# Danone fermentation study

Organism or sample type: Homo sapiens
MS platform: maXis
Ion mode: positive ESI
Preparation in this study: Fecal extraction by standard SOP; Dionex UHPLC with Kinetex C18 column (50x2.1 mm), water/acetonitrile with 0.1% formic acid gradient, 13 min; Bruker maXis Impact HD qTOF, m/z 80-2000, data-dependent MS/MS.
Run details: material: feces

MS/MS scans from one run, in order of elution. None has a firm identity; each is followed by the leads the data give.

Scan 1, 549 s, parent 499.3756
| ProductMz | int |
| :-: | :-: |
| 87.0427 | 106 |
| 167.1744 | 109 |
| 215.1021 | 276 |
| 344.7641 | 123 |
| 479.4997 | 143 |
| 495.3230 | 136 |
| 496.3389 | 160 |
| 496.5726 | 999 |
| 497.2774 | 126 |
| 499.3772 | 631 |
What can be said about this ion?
Best ion formula, uncertain: C30H52NaO4+. A better scan would help confirm this. Much of the strong signal is not assigned to this ion.

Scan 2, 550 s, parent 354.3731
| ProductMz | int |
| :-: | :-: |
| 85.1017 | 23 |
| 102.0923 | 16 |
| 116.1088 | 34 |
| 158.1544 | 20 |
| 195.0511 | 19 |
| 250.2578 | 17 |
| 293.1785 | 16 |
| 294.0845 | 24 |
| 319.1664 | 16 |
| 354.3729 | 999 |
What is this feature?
Best ion formula, uncertain: C23H48NO+. A better scan would help confirm this.

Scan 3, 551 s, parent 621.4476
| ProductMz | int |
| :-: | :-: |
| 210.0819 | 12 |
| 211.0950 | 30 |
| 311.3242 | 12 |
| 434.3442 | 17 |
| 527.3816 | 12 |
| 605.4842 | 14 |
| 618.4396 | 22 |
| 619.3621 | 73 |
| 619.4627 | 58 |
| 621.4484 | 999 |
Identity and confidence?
Best ion formula, uncertain: C38H62NaO5+. Another ion of the same compound would help confirm this.

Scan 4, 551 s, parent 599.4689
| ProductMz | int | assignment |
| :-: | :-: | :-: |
| 295.1911 | 60 | C17H27O4+ |
| 317.1703 | 479 |  |
| 318.1724 | 72 |  |
| 411.3621 | 999 | C29H47O+ |
| 412.3637 | 259 |  |
| 413.3635 | 54 | C25H49O4+ |
What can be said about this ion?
Best ion formula, uncertain: C38H63O5+. A better scan would help confirm this. (p = 0.71)

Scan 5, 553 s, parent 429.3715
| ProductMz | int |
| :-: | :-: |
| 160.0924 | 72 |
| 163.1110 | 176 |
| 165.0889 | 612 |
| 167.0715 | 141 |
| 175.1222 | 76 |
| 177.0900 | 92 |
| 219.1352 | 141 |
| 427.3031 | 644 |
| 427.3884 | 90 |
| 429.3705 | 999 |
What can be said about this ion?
Best ion formula, uncertain: C29H49O2+. Much of the strong signal is not assigned to this ion.

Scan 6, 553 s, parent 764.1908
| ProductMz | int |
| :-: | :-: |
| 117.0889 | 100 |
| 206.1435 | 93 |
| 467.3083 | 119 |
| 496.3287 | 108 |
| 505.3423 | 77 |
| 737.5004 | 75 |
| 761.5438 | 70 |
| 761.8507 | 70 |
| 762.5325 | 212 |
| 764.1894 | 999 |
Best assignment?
No confident match or formula.

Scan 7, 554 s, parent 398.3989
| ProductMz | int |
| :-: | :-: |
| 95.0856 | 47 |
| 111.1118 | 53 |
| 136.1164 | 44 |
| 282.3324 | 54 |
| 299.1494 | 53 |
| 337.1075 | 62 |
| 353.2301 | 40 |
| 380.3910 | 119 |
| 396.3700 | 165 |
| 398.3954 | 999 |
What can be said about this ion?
Low-mass fragments fit 95.0856 C7H11+.

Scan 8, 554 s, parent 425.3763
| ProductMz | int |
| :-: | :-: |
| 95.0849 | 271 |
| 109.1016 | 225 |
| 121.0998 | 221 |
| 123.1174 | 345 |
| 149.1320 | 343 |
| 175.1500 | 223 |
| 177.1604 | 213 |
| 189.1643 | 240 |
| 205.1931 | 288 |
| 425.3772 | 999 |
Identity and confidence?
Ion formula C30H49O+; adduct and structure open.

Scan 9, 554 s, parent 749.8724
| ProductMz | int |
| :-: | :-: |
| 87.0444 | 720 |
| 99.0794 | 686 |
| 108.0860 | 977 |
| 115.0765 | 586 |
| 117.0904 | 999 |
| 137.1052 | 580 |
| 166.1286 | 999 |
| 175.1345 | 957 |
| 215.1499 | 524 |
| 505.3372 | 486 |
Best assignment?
Low-mass fragments fit 87.0444 C4H7O2+.

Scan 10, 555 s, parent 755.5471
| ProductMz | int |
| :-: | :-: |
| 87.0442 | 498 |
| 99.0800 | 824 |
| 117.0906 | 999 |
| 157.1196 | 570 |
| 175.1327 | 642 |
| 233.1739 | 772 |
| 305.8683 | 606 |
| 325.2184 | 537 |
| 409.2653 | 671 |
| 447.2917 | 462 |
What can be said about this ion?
Low-mass fragments fit 87.0442 C4H7O2+.

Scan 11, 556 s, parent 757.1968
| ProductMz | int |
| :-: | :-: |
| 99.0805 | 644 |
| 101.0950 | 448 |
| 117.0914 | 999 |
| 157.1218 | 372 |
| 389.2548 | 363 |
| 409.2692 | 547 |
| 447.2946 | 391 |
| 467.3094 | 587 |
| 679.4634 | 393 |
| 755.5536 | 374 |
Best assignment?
Low-mass fragments fit 117.0914 C6H13O2+, 99.0805 C6H11O+.

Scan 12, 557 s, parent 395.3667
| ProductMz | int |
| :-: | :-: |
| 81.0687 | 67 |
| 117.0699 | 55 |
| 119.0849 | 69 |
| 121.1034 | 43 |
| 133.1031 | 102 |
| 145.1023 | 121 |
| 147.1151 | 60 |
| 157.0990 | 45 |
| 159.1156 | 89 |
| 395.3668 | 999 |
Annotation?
Best ion formula, uncertain: C29H47+. A better scan would help confirm this.

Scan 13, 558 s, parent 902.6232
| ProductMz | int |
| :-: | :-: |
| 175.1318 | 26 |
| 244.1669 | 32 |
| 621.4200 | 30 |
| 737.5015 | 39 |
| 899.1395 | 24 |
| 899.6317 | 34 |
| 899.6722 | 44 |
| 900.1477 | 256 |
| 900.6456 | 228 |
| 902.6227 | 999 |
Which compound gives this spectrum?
No annotation.

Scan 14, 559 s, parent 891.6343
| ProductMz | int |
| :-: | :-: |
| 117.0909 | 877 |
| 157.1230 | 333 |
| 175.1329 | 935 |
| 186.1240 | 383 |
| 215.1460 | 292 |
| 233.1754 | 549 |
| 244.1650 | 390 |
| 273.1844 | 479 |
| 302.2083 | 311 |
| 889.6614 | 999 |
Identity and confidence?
Low-mass fragments fit 117.0909 C6H13O2+.

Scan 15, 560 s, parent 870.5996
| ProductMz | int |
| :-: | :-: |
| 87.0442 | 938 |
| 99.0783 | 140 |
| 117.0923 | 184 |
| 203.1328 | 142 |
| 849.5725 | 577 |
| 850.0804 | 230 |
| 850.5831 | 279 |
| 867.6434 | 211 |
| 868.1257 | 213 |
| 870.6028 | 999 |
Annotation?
Low-mass fragments fit 87.0442 C4H7O2+.
